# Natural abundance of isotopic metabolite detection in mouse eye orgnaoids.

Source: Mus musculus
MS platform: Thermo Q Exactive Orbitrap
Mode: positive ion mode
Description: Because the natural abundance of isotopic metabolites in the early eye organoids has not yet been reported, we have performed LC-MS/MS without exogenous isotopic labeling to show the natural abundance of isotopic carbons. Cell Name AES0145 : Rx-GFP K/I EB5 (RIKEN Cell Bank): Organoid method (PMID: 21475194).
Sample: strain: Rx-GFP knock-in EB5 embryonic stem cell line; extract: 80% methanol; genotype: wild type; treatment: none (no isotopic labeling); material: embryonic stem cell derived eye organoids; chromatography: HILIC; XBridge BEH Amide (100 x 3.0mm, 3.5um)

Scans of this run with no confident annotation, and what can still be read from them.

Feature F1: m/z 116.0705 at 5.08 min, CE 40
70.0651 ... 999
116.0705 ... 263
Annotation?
C5H10NO2+; most likely C5H9NO2 as [M+H]+. No structure assigned. Class: Carboxylic acids and derivatives. This scan alone may not settle the call. Confidence 0.71.
Possible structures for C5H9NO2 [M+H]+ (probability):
  Proline, O=C(O)C1CCCN1 (31%)
  Allylglycine, C=CCC(N)C(=O)O (3%)
  something else (66%)
Annotated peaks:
  116.0705 precursor
  70.0651 C4H8N+ loss of CH2O2

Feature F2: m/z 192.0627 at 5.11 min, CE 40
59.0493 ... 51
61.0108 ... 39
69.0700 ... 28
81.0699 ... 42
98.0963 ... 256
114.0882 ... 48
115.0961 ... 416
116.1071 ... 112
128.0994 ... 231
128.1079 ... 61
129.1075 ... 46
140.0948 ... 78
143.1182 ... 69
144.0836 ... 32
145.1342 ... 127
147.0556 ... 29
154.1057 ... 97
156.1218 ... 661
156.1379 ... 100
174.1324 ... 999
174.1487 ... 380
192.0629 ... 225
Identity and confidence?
The ion is C8H11NNaO3+. Another ion of the same compound would help confirm this. Some main peaks are unassigned, so the spectrum may be mixed.

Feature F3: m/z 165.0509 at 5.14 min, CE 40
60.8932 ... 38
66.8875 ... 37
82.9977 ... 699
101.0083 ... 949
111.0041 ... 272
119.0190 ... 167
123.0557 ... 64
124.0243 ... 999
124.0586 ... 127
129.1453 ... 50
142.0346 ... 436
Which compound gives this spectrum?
Likely magnesium adduct ion: MgC6H9N2O2+. Confidence 0.87.

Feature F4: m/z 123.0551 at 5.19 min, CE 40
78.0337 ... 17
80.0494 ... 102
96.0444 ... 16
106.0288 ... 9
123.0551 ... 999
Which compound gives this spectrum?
Likely Nicotinamide, NC(=O)c1cccnc1 or a close isomer (C6H6N2O, [M+H]+). Class: Pyridines and derivatives. Confidence 0.73.
Possible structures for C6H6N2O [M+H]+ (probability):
  Nicotinamide, NC(=O)c1cccnc1 (45%)
  something else (55%)
Annotated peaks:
  123.0551 precursor
  106.0288 C6H4NO+ loss of NH3
  96.0444 C5H6NO+ loss of HCN
  80.0494 C5H6N+ loss of HNCO
  78.0337 C5H4N+ loss of CH3NO

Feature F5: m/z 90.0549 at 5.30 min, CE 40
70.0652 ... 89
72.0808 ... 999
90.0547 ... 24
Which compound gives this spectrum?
Ion formula probably C3H8NO2+. Some main peaks are unassigned, so the spectrum may be mixed.

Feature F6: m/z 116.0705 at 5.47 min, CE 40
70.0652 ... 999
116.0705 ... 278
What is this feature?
C5H10NO2+; most likely C5H9NO2 as [M+H]+. No structure assigned. Class: Carboxylic acids and derivatives. Confidence 0.81.
Possible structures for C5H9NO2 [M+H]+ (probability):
  Proline, O=C(O)C1CCCN1 (34%)
  Allylglycine, C=CCC(N)C(=O)O (3%)
  something else (63%)
Annotated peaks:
  116.0705 precursor
  70.0652 C4H8N+ loss of CH2O2

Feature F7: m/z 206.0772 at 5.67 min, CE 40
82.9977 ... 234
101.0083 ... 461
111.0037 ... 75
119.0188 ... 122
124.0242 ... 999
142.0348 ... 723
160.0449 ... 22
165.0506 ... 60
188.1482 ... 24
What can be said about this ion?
Likely magnesium adduct ion: MgC8H12N3O2+. Confidence 0.51.

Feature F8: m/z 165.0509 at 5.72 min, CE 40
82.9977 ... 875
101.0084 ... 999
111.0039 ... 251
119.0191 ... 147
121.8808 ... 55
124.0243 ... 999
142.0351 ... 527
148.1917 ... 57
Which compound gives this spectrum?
Likely magnesium adduct ion: MgC6H9N2O2+. Confidence 0.87.

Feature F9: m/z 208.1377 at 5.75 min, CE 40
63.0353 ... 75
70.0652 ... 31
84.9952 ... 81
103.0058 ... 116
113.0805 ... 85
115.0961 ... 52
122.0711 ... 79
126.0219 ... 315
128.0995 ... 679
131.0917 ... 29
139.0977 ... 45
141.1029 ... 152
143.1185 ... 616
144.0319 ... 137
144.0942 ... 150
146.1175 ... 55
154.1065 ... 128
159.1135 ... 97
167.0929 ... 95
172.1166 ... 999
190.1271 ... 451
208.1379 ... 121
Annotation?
Neutral losses: H2O to 190.1271, 2 H2O to 172.1166, 3 H2O to 154.1065. Low-mass fragments fit 146.1175 C7H16NO2+. No confident formula. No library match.

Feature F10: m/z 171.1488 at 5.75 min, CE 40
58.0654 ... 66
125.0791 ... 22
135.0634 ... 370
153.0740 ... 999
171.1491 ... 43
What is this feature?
The ion is C9H19N2O+. This scan alone may not settle the call. Some main peaks are unassigned, so the spectrum may be mixed. The spectrum may be mixed.

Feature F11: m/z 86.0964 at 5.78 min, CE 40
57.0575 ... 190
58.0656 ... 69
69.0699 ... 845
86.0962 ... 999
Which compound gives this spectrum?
C5H12N+; most likely C5H11N as [M+H]+. No structure assigned. Confidence 0.82.
Annotated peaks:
  86.0962 precursor
  69.0699 C5H9+ loss of NH3
  58.0656 C3H8N+ loss of C2H4

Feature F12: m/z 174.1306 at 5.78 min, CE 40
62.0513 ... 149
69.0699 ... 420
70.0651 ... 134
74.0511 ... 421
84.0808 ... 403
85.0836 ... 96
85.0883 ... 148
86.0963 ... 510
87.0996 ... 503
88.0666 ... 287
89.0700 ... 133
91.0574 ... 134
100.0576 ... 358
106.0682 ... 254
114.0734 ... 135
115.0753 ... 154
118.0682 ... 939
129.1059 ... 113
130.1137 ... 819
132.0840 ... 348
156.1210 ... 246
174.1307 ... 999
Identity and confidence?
Ion formula probably C9H20NS+. This spectrum alone may not be enough to confirm it.

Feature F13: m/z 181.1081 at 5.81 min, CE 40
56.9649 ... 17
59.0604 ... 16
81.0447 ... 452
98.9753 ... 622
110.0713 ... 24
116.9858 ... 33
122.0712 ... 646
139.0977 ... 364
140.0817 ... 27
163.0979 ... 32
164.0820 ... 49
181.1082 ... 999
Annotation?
[M+H]+ of C8H12N4O; best candidate, uncertain: N-[(4-amino-2-methylpyrimidin-5-yl)methyl]acetamide, CC(=O)NCc1cnc(C)nc1N. Class: Diazines. Confidence 0.63.
Possible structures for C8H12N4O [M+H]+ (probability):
  N-[(4-amino-2-methylpyrimidin-5-yl)methyl]acetamide, CC(=O)NCc1cnc(C)nc1N (63%)
  something else (37%)
Annotated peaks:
  181.1082 precursor
  164.0820 C8H10N3O+ loss of NH3
  163.0979 C8H11N4+ loss of H2O
  140.0817 C6H10N3O+ loss of C2H3N
  139.0977 C6H11N4+ loss of C2H2O
  122.0712 C6H8N3+ loss of C2H5NO
  81.0447 C4H5N2+

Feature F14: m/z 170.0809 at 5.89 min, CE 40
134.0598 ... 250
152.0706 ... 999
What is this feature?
Likely pyridoxine, Cc1ncc(CO)c(CO)c1O (C8H11NO3, [M+H]+). Class: Pyridines and derivatives. Confidence 0.71.
Possible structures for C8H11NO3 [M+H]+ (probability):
  pyridoxine, Cc1ncc(CO)c(CO)c1O (71%)
  5,6-bis(hydroxymethyl)-2-methylpyridin-3-ol, Cc1nc(CO)c(CO)cc1O (6%)
  3,5-bis(hydroxymethyl)-6-methyl-1H-pyridin-2-one, Cc1[nH]c(=O)c(CO)cc1CO (6%)
  something else (17%)
Annotated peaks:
  152.0706 C8H10NO2+ loss of H2O
  134.0598 C8H8NO+ loss of 2 H2O

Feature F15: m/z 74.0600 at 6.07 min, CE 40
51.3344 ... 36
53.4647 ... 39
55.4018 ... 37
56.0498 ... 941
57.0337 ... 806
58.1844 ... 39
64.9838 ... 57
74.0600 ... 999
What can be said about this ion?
The ion is C3H8NO+. Confidence 1.00.
Possible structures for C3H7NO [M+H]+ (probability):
  Propanamide, CCC(N)=O (14%)
  2-aminoprop-2-en-1-ol, C=C(N)CO (12%)
  N-Methylacetamide, CNC(C)=O (8%)
  Aminoacetone, CC(=O)CN (7%)
  3-aminoprop-2-en-1-ol, NC=CCO (6%)
  something else (53%)
Annotated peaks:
  74.0600 precursor
  57.0337 C3H5O+ loss of NH3
  56.0498 C3H6N+ loss of H2O

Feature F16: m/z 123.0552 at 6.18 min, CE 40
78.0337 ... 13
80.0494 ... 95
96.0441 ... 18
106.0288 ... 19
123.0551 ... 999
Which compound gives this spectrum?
Likely Nicotinamide, NC(=O)c1cccnc1 or a close isomer (C6H6N2O, [M+H]+). Class: Pyridines and derivatives. Confidence 0.73.
Possible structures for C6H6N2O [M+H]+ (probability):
  Nicotinamide, NC(=O)c1cccnc1 (45%)
  something else (55%)
Annotated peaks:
  123.0551 precursor
  106.0288 C6H4NO+ loss of NH3
  96.0441 C5H6NO+ loss of HCN
  80.0494 C5H6N+ loss of HNCO
  78.0337 C5H4N+ loss of CH3NO

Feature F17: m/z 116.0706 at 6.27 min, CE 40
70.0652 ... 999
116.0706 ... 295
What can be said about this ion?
The ion is C5H10NO2+. Class: Carboxylic acids and derivatives. This scan alone may not settle the call. Confidence 0.98.
Possible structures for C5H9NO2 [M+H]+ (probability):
  Proline, O=C(O)C1CCCN1 (31%)
  Allylglycine, C=CCC(N)C(=O)O (3%)
  something else (66%)
Annotated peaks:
  116.0706 precursor
  70.0652 C4H8N+ loss of CH2O2

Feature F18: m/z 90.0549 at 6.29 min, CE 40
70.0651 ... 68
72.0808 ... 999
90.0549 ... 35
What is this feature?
The ion is C3H8NO2+. Some main peaks are unassigned, so the spectrum may be mixed.

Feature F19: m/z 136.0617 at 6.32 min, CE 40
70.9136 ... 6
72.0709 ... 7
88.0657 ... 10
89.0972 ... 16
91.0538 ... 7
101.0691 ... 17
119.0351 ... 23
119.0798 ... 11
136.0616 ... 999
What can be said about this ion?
The ion is C5H6N5+.

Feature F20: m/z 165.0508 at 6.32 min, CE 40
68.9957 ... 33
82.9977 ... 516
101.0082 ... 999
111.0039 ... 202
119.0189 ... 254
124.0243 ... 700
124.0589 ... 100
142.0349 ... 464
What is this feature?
Likely magnesium adduct ion: MgC6H9N2O2+. Confidence 0.87.

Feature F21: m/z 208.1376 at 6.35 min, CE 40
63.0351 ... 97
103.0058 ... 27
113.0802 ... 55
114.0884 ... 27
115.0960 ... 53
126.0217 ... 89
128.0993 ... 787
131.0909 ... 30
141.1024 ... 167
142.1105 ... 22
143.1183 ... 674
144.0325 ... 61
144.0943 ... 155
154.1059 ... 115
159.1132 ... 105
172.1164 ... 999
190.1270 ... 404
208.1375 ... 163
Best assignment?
Neutral losses: H2O to 190.1270, 2 H2O to 172.1164, 3 H2O to 154.1059. No confident formula. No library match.

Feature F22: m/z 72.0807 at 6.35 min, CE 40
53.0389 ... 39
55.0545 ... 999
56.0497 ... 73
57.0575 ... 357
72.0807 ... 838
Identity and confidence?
C4H10N+; most likely C4H9N as [M+H]+. No structure assigned. Confidence 0.92.
Possible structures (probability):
  Pyrrolidine, C1CCNC1 as [M+H]+ (25%)
  1-amino-2-methylpropan-2-ol, CC(C)(O)CN as [M+H-H2O]+ (5%)
  something else (70%)
Annotated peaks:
  72.0807 precursor
  56.0497 C3H6N+ loss of CH4
  55.0545 C4H7+ loss of NH3
